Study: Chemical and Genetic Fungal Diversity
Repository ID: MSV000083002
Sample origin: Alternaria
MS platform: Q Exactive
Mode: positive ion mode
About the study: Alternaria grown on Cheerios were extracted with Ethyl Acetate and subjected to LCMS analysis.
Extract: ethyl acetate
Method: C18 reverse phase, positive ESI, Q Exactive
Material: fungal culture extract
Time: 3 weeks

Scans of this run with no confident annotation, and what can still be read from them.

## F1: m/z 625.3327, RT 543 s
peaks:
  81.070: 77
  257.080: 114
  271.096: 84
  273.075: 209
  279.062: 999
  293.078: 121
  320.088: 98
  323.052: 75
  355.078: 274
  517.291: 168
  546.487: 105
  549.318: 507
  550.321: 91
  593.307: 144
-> Best ion formula, uncertain: C34H50NaO9+.

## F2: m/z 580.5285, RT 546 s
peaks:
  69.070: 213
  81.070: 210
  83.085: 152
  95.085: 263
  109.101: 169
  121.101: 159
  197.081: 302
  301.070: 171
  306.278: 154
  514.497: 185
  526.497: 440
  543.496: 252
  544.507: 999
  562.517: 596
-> A weak lead: Cer 36:2;O3, C36H69NO4, [M+H]+.

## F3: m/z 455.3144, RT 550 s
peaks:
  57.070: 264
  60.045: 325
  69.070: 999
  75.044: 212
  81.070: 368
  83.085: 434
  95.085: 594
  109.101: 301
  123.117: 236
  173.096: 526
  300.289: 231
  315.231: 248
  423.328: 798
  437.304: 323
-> Best ion formula, uncertain: C29H43O4+.

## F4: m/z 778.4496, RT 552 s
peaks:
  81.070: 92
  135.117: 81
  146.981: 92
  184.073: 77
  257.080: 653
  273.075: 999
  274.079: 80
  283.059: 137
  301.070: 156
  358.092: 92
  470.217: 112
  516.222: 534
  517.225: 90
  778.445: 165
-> Low-mass fragments fit 135.117 C10H15+, 81.070 C6H9+.

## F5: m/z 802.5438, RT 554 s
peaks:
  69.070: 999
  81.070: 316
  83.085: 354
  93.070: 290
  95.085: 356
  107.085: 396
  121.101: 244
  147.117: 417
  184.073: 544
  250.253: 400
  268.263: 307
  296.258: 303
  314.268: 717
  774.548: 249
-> Mass differences fit CO to 774.548. Low-mass fragments fit 147.117 C11H15+, 121.101 C9H13+, 107.085 C8H11+, 95.085 C7H11+, 93.070 C7H9+, 83.085 C6H11+, 81.070 C6H9+, 69.070 C5H9+.

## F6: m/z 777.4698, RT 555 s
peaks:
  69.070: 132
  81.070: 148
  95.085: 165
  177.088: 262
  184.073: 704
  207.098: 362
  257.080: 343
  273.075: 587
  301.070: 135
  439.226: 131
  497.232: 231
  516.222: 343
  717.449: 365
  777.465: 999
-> Mass differences fit C2H4O2 to 717.449. Low-mass fragments fit 95.085 C7H11+, 81.070 C6H9+, 69.070 C5H9+.

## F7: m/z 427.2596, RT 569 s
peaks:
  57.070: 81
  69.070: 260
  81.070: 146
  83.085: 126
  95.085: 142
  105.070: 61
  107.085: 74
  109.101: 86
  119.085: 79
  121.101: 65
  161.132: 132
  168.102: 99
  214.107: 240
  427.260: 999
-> Formula candidates: C25H35N2O4+, score 0.10. Low-mass fragments fit 161.132 C12H17+, 119.085 C9H11+, 109.101 C8H13+, 95.085 C7H11+, 83.085 C6H11+, 81.070 C6H9+, 69.070 C5H9+, 57.070 C4H9+.

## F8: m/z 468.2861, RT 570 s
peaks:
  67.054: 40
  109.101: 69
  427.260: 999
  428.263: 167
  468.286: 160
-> Formula candidates: C25H43NO5P+, score 0.23. Low-mass fragments fit 109.101 C8H13+.

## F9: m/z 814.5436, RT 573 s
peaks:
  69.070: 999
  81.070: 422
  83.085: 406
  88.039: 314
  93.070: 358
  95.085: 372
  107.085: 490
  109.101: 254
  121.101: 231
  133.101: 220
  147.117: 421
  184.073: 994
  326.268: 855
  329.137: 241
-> Low-mass fragments fit 147.117 C11H15+, 107.085 C8H11+, 95.085 C7H11+, 93.070 C7H9+, 88.039 C3H6NO2+, 83.085 C6H11+, 81.070 C6H9+, 69.070 C5H9+.

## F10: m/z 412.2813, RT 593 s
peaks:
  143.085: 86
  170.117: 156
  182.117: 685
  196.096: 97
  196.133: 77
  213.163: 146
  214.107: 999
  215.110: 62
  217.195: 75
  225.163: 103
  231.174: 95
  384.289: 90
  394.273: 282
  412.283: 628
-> Composition C26H38NO3+; not identified further. Class: Prenol lipids.

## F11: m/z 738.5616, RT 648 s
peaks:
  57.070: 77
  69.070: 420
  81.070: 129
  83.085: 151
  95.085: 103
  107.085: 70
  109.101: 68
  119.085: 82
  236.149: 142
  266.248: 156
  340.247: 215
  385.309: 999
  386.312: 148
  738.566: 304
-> Formula candidates: C41H76N3O8+, score 0.78. If right, neutral C41H75N3O8, [M+H]+. Low-mass fragments fit 119.085 C9H11+, 109.101 C8H13+, 107.085 C8H11+, 95.085 C7H11+, 83.085 C6H11+, 81.070 C6H9+, 69.070 C5H9+, 57.070 C4H9+.

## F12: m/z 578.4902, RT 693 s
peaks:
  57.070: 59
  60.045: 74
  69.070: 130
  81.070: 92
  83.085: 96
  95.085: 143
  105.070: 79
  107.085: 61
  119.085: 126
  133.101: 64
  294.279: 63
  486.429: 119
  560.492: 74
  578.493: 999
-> Formula candidates: C39H64NO2+, score 0.26. Low-mass fragments fit 133.101 C10H13+, 119.085 C9H11+, 105.070 C8H9+, 95.085 C7H11+, 83.085 C6H11+, 81.070 C6H9+, 69.070 C5H9+, 60.045 C2H6NO+.

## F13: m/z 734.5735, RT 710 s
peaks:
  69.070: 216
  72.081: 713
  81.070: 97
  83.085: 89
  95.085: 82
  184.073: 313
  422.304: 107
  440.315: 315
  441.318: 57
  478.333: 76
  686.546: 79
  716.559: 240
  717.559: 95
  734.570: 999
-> Low-mass fragments fit 95.085 C7H11+, 83.085 C6H11+, 81.070 C6H9+, 72.081 C4H10N+, 69.070 C5H9+.
